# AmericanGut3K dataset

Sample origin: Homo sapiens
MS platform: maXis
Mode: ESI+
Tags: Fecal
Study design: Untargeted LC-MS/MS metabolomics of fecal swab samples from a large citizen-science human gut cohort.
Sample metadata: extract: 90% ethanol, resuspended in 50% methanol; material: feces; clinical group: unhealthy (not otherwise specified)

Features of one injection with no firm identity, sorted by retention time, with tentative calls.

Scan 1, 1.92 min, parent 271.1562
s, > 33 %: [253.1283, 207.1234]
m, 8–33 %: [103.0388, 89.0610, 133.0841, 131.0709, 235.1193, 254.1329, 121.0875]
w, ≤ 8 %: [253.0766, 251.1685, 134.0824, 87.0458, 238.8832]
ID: Low-mass fragments fit 131.0709 C6H11O3+.

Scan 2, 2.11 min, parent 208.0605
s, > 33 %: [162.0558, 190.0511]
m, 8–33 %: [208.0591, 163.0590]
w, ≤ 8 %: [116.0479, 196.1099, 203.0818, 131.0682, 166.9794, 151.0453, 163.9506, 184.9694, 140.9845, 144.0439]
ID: The ion is C10H10NO4+. A better scan would help confirm this.

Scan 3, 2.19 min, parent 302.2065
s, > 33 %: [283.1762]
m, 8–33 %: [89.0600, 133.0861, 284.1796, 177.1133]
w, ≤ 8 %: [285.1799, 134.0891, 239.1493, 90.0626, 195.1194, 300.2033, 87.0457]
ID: Reads as magnesium adduct ion (MgC16H31O2Na+).

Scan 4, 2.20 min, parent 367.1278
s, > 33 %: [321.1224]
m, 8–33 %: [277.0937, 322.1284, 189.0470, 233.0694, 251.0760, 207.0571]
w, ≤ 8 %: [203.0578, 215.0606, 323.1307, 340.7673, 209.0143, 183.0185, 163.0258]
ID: Ion formula probably C20H19N2O5+. A better scan would help confirm this.

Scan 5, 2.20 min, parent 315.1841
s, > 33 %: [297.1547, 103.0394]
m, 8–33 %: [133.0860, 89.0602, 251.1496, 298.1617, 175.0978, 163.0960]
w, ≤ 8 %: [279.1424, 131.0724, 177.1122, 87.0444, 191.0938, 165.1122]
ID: Reads as magnesium adduct ion (MgC15H31O3S+).

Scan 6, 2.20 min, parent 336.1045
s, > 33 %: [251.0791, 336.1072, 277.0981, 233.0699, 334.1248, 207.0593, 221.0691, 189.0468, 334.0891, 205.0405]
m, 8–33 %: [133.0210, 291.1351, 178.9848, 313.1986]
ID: No confident match or formula.

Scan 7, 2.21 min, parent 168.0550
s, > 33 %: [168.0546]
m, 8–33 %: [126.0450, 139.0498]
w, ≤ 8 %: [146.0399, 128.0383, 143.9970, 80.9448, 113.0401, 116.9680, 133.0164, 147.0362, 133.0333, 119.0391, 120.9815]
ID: Losses from the precursor: C2H2O to 126.0450.

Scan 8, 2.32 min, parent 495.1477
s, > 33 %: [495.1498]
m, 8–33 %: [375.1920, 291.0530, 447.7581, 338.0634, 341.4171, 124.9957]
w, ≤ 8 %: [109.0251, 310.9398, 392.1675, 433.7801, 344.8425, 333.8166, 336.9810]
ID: Ion formula probably C19H28KN4O9+. Another ion of the same compound would help confirm this.
